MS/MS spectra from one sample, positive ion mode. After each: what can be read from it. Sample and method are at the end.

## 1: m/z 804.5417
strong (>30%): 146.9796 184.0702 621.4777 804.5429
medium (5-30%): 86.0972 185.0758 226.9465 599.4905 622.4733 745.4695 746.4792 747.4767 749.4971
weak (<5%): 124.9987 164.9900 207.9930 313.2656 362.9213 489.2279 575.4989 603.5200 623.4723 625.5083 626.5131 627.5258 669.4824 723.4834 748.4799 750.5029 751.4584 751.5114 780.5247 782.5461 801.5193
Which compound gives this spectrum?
Mass differences fit C3H9N to 745.4695. By mass alone: 86.0972 C5H12N+. No formula scored well. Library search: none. Retention 580 s.

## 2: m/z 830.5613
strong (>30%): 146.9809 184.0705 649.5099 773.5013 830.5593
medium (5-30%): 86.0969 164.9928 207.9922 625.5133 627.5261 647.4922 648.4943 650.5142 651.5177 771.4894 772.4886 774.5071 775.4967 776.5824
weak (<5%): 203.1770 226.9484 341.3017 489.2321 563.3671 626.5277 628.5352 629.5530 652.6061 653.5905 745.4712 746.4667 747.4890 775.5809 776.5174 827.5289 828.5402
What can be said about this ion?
Mass differences fit C3H9N to 771.4894. By mass alone: 86.0969 C5H12N+. No formula scored well. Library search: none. Retention 566 s.

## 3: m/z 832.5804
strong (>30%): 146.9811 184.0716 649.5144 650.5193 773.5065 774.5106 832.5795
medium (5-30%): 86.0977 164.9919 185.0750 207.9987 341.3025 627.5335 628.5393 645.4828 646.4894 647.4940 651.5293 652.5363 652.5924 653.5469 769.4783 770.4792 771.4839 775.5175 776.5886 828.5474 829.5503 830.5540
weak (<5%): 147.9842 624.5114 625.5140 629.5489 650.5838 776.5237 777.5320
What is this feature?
Best ion formula, uncertain: C46H84NNaO8P+. Retention 538 s.
Annotated peaks: 146.9811 = C2H5NaO4P+; 164.9919 = C2H7NaO5P+; 207.9987 = C3H8NNaO6P+; 773.5065 = C43H75NaO8P+; 774.5106 = C42H74NNaO8P+; 775.5175 = C42H75NNaO8P+•; 776.5886 = C44H84NNaO6P+; 832.5795 = C46H84NNaO8P+ (precursor)

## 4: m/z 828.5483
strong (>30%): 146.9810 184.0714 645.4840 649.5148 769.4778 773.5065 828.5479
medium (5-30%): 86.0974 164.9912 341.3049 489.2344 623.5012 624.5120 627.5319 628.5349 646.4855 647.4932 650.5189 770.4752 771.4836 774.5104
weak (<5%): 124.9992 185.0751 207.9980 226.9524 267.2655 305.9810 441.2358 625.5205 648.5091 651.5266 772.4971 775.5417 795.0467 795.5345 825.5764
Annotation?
Best ion formula, uncertain: C46H80NNaO8P+. Retention 538 s.
Annotated peaks: 86.0974 = C5H12N+; 146.9810 = C2H5NaO4P+; 164.9912 = C2H7NaO5P+; 341.3049 = C21H41O3+; 769.4778 = C43H71NaO8P+; 770.4752 = C42H70NNaO8P+; 828.5479 = C46H80NNaO8P+ (precursor)

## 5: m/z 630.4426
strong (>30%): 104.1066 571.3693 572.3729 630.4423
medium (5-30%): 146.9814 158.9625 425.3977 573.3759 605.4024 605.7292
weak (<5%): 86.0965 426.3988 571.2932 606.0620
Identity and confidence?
The ion is C32H66NNaO7P+. Retention 556 s.

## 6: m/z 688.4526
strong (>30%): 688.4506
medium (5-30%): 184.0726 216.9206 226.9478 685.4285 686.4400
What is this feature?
Best ion formula, uncertain: C36H67NO9P+. Retention 573 s.

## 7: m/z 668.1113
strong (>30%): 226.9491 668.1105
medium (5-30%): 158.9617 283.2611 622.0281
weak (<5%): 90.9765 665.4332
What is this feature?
Likely inorganic or metal-containing ion. Retention 610 s.

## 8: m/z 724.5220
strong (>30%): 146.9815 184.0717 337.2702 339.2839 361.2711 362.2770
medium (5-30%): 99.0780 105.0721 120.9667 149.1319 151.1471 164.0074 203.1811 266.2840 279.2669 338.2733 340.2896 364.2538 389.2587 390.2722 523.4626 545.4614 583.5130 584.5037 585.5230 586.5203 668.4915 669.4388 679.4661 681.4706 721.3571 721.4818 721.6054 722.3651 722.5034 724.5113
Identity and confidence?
Best ion formula, uncertain: C41H75NO7P+. A better scan would help confirm this. Retention 548 s.

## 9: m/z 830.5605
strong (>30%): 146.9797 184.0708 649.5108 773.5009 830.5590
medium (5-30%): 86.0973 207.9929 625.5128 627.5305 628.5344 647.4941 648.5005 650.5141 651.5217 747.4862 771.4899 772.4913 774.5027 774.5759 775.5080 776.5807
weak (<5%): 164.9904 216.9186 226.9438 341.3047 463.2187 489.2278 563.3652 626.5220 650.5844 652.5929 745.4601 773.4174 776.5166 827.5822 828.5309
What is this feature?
Mass differences fit C3H9N to 771.4899. By mass alone: 86.0973 C5H12N+. No formula scored well. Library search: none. Retention 568 s.

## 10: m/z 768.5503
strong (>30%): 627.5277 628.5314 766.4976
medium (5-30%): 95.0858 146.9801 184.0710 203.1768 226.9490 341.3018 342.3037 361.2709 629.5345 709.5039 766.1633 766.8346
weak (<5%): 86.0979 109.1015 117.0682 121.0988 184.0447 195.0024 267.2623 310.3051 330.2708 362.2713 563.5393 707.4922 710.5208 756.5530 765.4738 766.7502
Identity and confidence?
The ion is C43H79NO8P+. Likely class: Glycerophospholipids. A better scan would help confirm this. Retention 574 s.
Annotated peaks: 95.0858 = C7H11+; 628.5314 = C40H70NO4+

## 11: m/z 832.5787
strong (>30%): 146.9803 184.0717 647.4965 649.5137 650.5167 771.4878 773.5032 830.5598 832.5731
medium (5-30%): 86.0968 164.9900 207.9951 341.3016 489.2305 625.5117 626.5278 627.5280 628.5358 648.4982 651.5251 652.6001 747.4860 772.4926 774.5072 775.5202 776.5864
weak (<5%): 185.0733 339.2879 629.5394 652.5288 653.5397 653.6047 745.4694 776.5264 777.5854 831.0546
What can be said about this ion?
Mass differences fit C3H9N to 773.5032. By mass alone: 86.0968 C5H12N+. No formula scored well. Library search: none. Retention 559 s.

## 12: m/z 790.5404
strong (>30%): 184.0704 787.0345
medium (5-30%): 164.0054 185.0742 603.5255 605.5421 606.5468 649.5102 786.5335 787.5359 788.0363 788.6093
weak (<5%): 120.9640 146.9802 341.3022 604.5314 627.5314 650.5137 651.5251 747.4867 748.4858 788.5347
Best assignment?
Best ion formula, uncertain: C45H77NO8P+. A better scan would help confirm this. Retention 576 s.

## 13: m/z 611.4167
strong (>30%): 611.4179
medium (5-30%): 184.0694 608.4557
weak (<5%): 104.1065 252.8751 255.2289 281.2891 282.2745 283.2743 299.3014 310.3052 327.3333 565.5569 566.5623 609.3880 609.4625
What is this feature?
Best ion formula, uncertain: C33H60N2O6P+. A better scan would help confirm this. Retention 580 s.

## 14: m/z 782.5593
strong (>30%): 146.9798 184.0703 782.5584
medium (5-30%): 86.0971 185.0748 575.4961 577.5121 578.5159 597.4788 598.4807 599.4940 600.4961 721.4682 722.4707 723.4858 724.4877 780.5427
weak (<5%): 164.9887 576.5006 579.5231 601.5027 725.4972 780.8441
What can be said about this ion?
Best ion formula, uncertain: C42H82NNaO8P+. Retention 577 s.
Annotated peaks: 86.0971 = C5H12N+; 782.5584 = C42H82NNaO8P+ (precursor)

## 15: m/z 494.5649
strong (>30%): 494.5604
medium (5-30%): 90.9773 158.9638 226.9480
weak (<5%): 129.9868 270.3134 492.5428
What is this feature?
Likely inorganic or metal-containing ion. A better scan would help confirm this. Retention 632 s.

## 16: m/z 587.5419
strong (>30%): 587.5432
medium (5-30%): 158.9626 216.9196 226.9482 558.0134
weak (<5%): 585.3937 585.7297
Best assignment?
Likely inorganic or metal-containing ion. A better scan would help confirm this. Retention 608 s.

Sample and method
Species: Mus musculus
MS platform: impact
Preparation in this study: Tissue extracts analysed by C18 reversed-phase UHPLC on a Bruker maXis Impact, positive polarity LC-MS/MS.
Method: C18 RP-UHPLC positive maXis Impact
Treatment: GBS colonization
Material: vagina
